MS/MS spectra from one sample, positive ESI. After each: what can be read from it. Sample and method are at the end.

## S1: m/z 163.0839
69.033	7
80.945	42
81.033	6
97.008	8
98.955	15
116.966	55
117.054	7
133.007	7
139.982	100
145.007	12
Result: By mass alone: 117.054 C5H9O3+, 81.033 C5H5O+, 69.033 C4H5O+. Observed at 77 s.

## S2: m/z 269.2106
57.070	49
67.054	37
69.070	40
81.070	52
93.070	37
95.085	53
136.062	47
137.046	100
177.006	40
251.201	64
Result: Neutral losses: H2O to 251.201. By mass alone: 95.085 C7H11+, 93.070 C7H9+, 81.070 C6H9+, 69.070 C5H9+, 67.054 C5H7+, 57.070 C4H9+. Observed at 83 s.

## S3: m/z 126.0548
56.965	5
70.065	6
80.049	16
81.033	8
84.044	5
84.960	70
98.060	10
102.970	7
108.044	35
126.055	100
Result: C6H8NO2+; most likely C6H7NO2 as [M+H]+. No structure assigned. Observed at 100 s.

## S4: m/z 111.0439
55.054	61	C4H7+ (loss of C2O2)
65.039	15	C5H5+ (loss of CH2O2)
69.033	8	C4H5O+ (loss of C2H2O)
82.052	12
83.049	67	C5H7O+ (loss of CO)
83.060	22
88.004	26
94.029	8
97.009	13
111.044	100	precursor
Result: C6H7O2+; most likely C6H6O2 as [M+H]+. No structure assigned. (p = 0.72). Observed at 107 s.
Structure candidates for C6H6O2 [M+H]+, most likely first: 5-Methylfurfural, Cc1ccc(C=O)o1 0.27; Hydroquinone, Oc1ccc(O)cc1 0.07; 2H-pyran-4-carbaldehyde, O=CC1=CCOC=C1 0.03; something else 0.63

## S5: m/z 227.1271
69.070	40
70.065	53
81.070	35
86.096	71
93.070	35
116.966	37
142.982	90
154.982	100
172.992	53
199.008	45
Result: Neutral losses: C6H10O4 to 81.070. By mass alone: 93.070 C7H9+, 86.096 C5H12N+, 81.070 C6H9+, 70.065 C4H8N+, 69.070 C5H9+. Often a marker: 86.096 (leucine or isoleucine immonium), 70.065 (proline immonium); isomers are possible. Observed at 108 s.

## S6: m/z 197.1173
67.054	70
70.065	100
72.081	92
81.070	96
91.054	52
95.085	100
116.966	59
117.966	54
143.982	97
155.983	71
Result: By mass alone: 95.085 C7H11+, 91.054 C7H7+, 81.070 C6H9+, 72.081 C4H10N+, 67.054 C5H7+. Often a marker: 91.054 (benzyl or tropylium); isomers are possible. Observed at 114 s.

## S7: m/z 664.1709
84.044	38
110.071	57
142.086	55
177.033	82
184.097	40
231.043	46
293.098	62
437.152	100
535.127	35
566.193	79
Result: Neutral losses: H3PO4 to 566.193, C5H7NO3 to 535.127. By mass alone: 142.086 C7H12NO2+, 110.071 C5H8N3+, 84.044 C4H6NO+. Often a marker: 110.071 (histidine immonium), 84.044 (glutamate or glutamine fragment); isomers are possible. Observed at 120 s.

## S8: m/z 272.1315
81.070	11	C6H9+ (loss of C7H13NO3S)
85.028	52	C4H5O2+ (loss of C9H17NOS)
91.054	18	C7H7+ (loss of C6H15NO3S)
93.070	100	C7H9+ (loss of C6H13NO3S)
105.070	11	C8H9+ (loss of C5H13NO3S)
107.085	20	C8H11+ (loss of C5H11NO3S)
125.042	10	C7H9S+ (loss of C6H13NO3)
133.101	44	C10H13+ (loss of C3H9NO3S)
151.111	17	C10H15O+ (loss of C3H7NO2S)
272.131	88	precursor
Result: Ion formula probably C13H22NO3S+. This ion alone may not settle the call. (p = 0.69). Observed at 140 s.

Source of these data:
Sample origin: Mus musculus
Acquired on: Q Exactive
Sample metadata: stomach position: middle; health: Chagas disease (infected); material: stomach tissue; method: C8 reverse phase, positive ESI, Q Exactive Plus, ddMS2; time: 12 days
Title: Mice GIMap Stomach Positive
